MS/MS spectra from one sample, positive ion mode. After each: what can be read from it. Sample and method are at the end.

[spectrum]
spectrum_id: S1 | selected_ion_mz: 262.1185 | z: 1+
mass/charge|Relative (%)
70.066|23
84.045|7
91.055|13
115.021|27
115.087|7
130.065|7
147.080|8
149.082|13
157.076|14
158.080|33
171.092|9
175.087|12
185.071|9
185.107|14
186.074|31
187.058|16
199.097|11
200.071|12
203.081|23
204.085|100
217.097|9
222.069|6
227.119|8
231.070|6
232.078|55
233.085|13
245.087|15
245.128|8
Ion formula probably C13H16N3O3+. This ion alone may not settle the call. Some main peaks are unassigned, so the spectrum may be mixed. It comes off at 315 s.

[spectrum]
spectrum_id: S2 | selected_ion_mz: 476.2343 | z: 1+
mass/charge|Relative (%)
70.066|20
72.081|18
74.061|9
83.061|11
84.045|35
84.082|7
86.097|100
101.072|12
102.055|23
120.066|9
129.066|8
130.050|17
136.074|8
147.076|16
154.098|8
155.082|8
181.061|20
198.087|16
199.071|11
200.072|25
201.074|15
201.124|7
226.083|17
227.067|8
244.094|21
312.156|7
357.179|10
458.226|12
Fragments with one fitting formula: 155.082 C7H11N2O2+, 154.098 C7H12N3O+, 147.076 C5H11N2O3+, 130.050 C5H8NO3+, 129.066 C5H9N2O2+, 102.055 C4H8NO2+, 101.072 C4H9N2O+, 86.097 C5H12N+. Often a marker: 86.097 (leucine or isoleucine immonium); isomers are possible. Formula: undetermined. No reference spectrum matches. It comes off at 316 s.

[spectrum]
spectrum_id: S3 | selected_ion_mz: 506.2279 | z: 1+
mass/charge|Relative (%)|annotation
70.066|18|C4H8N+
72.081|16|C4H10N+
84.045|8|C4H6NO+
84.081|11|C5H10N+
86.097|100|C5H12N+
87.100|24|
102.056|8|C4H8NO2+
116.071|21|C5H10NO2+
118.086|7|C5H12NO2+
129.103|8|C6H13N2O+
150.091|16|C9H12NO+
151.095|10|
180.102|9|C10H14NO2+
216.124|11|C10H18NO4+
217.126|9|C11H21O2S+
231.170|40|C11H23N2O3+
232.060|21|
232.173|37|C12H26NOS+
262.116|10|
263.120|11|
279.134|13|
280.137|18|C15H22NO2S+
307.130|8|C15H19N2O5+
308.132|15|C16H22NO3S+
338.142|7|
410.174|11|C19H28N3O5S+
423.196|32|C19H29N5O4S+•
453.207|7|
Ion formula probably C20H36N5O8S+. This spectrum alone may not be enough to confirm it. Confidence 0.66. It comes off at 317 s.
Ranked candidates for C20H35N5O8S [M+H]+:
12% CSCCC(NC(=O)C(NC(=O)C(CO)NC(=O)C1CCCN1C(=O)C(C)N)C(C)O)C(=O)O (in silico)
88% none of these

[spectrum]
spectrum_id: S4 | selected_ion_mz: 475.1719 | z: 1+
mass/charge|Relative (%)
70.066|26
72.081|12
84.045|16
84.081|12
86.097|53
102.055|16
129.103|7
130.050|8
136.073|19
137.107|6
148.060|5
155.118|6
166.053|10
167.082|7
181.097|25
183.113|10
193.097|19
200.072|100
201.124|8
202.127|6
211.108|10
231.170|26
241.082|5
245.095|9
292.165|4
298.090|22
Fragments with one fitting formula: 167.082 C8H11N2O2+, 148.060 C5H10NO4+, 137.107 C8H13N2+, 130.050 C5H8NO3+, 129.103 C6H13N2O+, 102.055 C4H8NO2+, 86.097 C5H12N+, 84.081 C5H10N+, 84.045 C4H6NO+. Often a marker: 86.097 (leucine or isoleucine immonium), 84.045 (glutamate or glutamine fragment); isomers are possible. Formula: undetermined. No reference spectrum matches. It comes off at 320 s.

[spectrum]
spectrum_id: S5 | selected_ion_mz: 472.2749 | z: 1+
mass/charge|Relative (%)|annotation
70.066|100|C4H8N+
84.081|38|C5H10N+
86.097|16|C5H12N+
116.071|5|C5H10NO2+
129.102|18|C6H13N2O+
130.086|12|C6H12NO2+
141.102|6|C7H13N2O+
142.086|6|C7H12NO2+
147.113|15|C6H15N2O2+
183.149|5|C10H19N2O+
187.108|5|C8H15N2O3+
199.071|15|C8H11N2O4+
201.123|14|C9H17N2O3+
203.103|52|C8H15N2O4+
226.155|9|C11H20N3O2+
228.134|5|C10H18N3O3+
244.166|45|C11H22N3O3+
472.282|41|precursor
C21H38N5O7+; most likely C21H37N5O7 as [M+H]+. No structure assigned. A better scan would help confirm this. Confidence 0.76. It comes off at 321 s.

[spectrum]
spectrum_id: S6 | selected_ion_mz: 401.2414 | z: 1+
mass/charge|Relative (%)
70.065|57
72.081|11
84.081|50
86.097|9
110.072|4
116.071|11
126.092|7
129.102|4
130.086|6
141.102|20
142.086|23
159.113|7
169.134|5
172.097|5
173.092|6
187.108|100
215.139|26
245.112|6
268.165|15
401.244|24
Fragments with one fitting formula: 173.092 C7H13N2O3+, 169.134 C9H17N2O+, 159.113 C7H15N2O2+, 142.086 C7H12NO2+, 141.102 C7H13N2O+, 130.086 C6H12NO2+, 126.092 C7H12NO+, 116.071 C5H10NO2+, 86.097 C5H12N+, 84.081 C5H10N+, 72.081 C4H10N+, 70.065 C4H8N+. Often a marker: 84.081 (lysine or pipecolate immonium), 70.065 (proline immonium); isomers are possible. Formula: undetermined. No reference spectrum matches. It comes off at 327 s.

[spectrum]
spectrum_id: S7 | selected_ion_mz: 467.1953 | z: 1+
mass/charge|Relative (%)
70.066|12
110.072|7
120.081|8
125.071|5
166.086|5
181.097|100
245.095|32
Fragments with one fitting formula: 125.071 C6H9N2O+, 120.081 C8H10N+, 110.072 C5H8N3+. Ranked ion formulas (unconfirmed): C21H31N4O6S+ (79% of fragment height); C24H28ClN6O2+ (76% of fragment height). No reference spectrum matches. It comes off at 331 s.

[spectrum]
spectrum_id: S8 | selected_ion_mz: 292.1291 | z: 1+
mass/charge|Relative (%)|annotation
70.066|9|C4H8N+
72.081|9|C4H10N+
83.061|8|C4H7N2+
84.045|46|C4H6NO+
84.081|13|C5H10N+
85.048|15|
91.055|5|C7H7+
107.050|59|C7H7O+
108.053|50|
119.050|7|C8H7O+
120.053|6|
123.045|5|C7H7O2+
125.071|4|C6H9N2O+
136.076|93|C8H10NO+
137.079|100|
153.066|6|C7H9N2O2+
154.070|5|
189.102|5|C11H13N2O+
201.103|11|C12H13N2O+
202.087|5|C12H12NO2+
203.090|18|
219.160|13|
245.059|5|
247.108|29|C13H15N2O3+
247.155|8|
248.111|84|
275.103|5|C14H15N2O4+
276.106|94|
C14H18N3O4+; most likely C14H17N3O4 as [M+H]+. No structure assigned. Likely class: Carboxylic acids and derivatives. Confidence 0.85. It comes off at 331 s.
Ranked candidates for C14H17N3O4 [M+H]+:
10% NC(=O)CCC1NC(=O)C(Cc2ccc(O)cc2)NC1=O (in silico)
90% none of these

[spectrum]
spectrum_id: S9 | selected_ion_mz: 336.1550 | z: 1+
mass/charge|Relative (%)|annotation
70.066|100|C4H8N+
71.069|26|
72.081|6|C4H10N+
84.045|13|C4H6NO+
84.081|24|C5H10N+
86.097|7|C5H12N+
96.045|18|C5H6NO+
110.072|9|C5H8N3+
120.081|22|C8H10N+
124.005|7|
126.055|15|C6H8NO2+
127.051|18|C5H7N2O2+
127.087|33|C6H11N2O+
128.091|16|
136.076|16|C8H10NO+
137.079|11|
155.046|14|C6H7N2O3+
155.081|11|C7H11N2O2+
156.085|7|
166.087|9|C9H12NO2+
172.072|15|C6H10N3O3+
173.092|31|C7H13N2O3+
174.096|17|
175.087|8|C10H11N2O+
192.065|14|C10H10NO3+
217.098|9|C12H13N2O2+
221.092|8|C11H13N2O3+
274.120|10|C14H16N3O3+
C16H22N3O5+; most likely C16H21N3O5 as [M+H]+. No structure assigned. A better scan would help confirm this. Confidence 0.91. It comes off at 332 s.

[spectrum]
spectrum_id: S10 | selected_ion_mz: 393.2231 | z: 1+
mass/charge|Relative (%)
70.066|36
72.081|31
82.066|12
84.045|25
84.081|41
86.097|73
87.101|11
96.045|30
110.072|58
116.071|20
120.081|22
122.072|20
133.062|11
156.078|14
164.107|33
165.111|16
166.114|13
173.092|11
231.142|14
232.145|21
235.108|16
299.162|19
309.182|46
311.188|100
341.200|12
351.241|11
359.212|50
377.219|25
Fragments with one fitting formula: 173.092 C7H13N2O3+, 164.107 C10H14NO+, 122.072 C6H8N3+, 120.081 C8H10N+, 110.072 C5H8N3+, 96.045 C5H6NO+, 86.097 C5H12N+, 84.045 C4H6NO+. Often a marker: 120.081 (phenylalanine immonium), 110.072 (histidine immonium), 86.097 (leucine or isoleucine immonium); isomers are possible. Formula: undetermined. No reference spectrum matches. It comes off at 335 s.

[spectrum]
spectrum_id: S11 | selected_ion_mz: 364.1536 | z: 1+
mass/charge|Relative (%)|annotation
70.029|22|C3H4NO+
70.066|6|C4H8N+
72.081|96|C4H10N+
86.097|4|C5H12N+
104.053|27|C4H10NS+
133.032|16|C5H9O2S+
150.058|38|C5H12NO2S+
154.050|5|C7H8NO3+
171.076|35|C7H11N2O3+
215.103|20|C9H15N2O4+
217.082|4|C8H13N2O5+
219.080|19|C8H15N2O3S+
265.085|100|C9H17N2O5S+
364.153|16|precursor
[M+H]+ of C14H25N3O6S; a weak lead is Val-Asp-Met, CSCCC(NC(=O)C(CC(=O)O)NC(=O)C(N)C(C)C)C(=O)O or something close to it. Likely class: Carboxylic acids and derivatives. Confidence 0.53. It comes off at 341 s.
Ranked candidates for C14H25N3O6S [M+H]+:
28% Val-Asp-Met, CSCCC(NC(=O)C(CC(=O)O)NC(=O)C(N)C(C)C)C(=O)O
14% CSCCC(NC(=O)CC(NC(=O)C(N)C(C)C)C(=O)O)C(=O)O (in silico)
58% none of these

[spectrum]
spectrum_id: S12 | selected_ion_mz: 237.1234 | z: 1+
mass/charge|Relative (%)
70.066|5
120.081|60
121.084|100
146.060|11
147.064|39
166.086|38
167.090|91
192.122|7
C12H17N2O3+; most likely C12H16N2O3 as [M+H]+. No structure assigned. It comes off at 346 s.

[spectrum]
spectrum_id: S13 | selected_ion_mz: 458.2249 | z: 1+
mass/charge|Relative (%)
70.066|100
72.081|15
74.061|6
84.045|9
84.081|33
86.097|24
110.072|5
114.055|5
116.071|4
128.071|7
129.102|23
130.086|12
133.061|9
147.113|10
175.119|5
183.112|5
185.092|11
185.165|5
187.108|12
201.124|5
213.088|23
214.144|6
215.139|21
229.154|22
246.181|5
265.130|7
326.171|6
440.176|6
Fragments with one fitting formula: 147.113 C6H15N2O2+, 130.086 C6H12NO2+, 129.102 C6H13N2O+, 128.071 C6H10NO2+, 110.072 C5H8N3+, 84.081 C5H10N+, 84.045 C4H6NO+. Often a marker: 84.081 (lysine or pipecolate immonium); isomers are possible. Formula: undetermined. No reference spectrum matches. It comes off at 347 s.

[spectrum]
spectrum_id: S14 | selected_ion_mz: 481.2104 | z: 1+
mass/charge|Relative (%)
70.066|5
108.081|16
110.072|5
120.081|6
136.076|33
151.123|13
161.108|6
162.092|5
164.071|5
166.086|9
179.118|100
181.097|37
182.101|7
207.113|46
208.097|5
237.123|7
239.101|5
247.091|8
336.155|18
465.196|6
Fragments with one fitting formula: 161.108 C10H13N2+, 151.123 C9H15N2+, 136.076 C8H10NO+, 120.081 C8H10N+, 108.081 C7H10N+. Often a marker: 136.076 (tyrosine immonium); isomers are possible. Formula: undetermined. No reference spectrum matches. It comes off at 347 s.

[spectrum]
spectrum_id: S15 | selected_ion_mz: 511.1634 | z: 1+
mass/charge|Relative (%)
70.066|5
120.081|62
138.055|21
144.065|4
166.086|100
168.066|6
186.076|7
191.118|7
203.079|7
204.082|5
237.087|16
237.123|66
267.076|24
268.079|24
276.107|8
Fragments with one fitting formula: 168.066 C8H10NO3+, 138.055 C7H8NO2+, 120.081 C8H10N+. Often a marker: 120.081 (phenylalanine immonium); isomers are possible. Formula: undetermined. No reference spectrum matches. It comes off at 348 s.

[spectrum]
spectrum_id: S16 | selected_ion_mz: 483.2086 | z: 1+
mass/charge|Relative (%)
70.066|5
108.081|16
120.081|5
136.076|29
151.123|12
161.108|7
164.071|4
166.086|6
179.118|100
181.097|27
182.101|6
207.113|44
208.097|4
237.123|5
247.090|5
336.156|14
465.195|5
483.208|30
Fragments with one fitting formula: 161.108 C10H13N2+, 151.123 C9H15N2+, 136.076 C8H10NO+, 120.081 C8H10N+, 108.081 C7H10N+. Often a marker: 136.076 (tyrosine immonium); isomers are possible. Ranked ion formulas (unconfirmed): C21H31N4O9+ (87% of fragment height). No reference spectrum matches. It comes off at 349 s.

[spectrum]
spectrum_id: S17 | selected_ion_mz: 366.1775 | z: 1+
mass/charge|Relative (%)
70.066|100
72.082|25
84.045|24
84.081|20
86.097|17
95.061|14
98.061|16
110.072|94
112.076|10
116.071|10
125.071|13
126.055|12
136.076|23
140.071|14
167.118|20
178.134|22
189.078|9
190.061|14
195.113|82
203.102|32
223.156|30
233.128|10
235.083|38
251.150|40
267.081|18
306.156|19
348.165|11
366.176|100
Mass differences fit C2H4O2 to 306.156. Fragments with one fitting formula: 167.118 C9H15N2O+, 140.071 C7H10NO2+, 136.076 C8H10NO+, 126.055 C6H8NO2+, 125.071 C6H9N2O+, 116.071 C5H10NO2+, 112.076 C6H10NO+, 110.072 C5H8N3+, 98.061 C5H8NO+, 95.061 C5H7N2+, 86.097 C5H12N+, 84.081 C5H10N+, 84.045 C4H6NO+. Often a marker: 136.076 (tyrosine immonium), 110.072 (histidine immonium), 86.097 (leucine or isoleucine immonium); isomers are possible. Formula: undetermined. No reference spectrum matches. It comes off at 353 s.

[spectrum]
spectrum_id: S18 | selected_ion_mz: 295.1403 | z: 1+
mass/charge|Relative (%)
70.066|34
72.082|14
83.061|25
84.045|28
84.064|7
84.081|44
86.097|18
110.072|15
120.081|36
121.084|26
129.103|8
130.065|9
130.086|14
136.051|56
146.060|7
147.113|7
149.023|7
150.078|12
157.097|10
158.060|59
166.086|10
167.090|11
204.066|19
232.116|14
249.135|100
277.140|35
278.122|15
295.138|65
Mass differences fit CH2O2 to 249.135. Ranked ion formulas (unconfirmed): C13H19N4O4+ (74% of fragment height). Top candidate: [M+H]+ of C13H18N4O4. If C13H19N4O4+: fragment formulas: 249.135 C12H17N4O2+, 204.066 C11H10NO3+, 166.086 C9H12NO2+, 158.060 C10H8NO+, 157.097 C7H13N2O2+, 149.023 C8H5O3+, 147.113 C6H15N2O2+, 146.060 C9H8NO+, 136.051 C6H6N3O+, 130.086 C6H12NO2+, 130.065 C9H8N+, 129.103 C6H13N2O+, 120.081 C8H10N+, 110.072 C5H8N3+, 86.097 C5H12N+, 84.081 C5H10N+, 84.045 C4H6NO+, 83.061 C4H7N2+, 72.082 C4H10N+, 70.066 C4H8N+. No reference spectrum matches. It comes off at 356 s.

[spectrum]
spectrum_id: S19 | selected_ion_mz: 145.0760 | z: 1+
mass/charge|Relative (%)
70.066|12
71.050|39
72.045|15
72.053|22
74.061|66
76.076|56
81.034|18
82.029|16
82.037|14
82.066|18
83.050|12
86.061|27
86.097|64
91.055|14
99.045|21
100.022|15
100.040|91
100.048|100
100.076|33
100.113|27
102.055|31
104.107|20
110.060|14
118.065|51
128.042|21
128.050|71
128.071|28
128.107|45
Ion formula probably C9H9N2+. This ion alone may not settle the call. Some main peaks are unassigned, so the spectrum may be mixed. It comes off at 357 s.

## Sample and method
Source given for the study: Streptomyces
Mass spectrometer: Q Exactive
Extract: methanol
Genotype: wild type
Medium: SY
Study: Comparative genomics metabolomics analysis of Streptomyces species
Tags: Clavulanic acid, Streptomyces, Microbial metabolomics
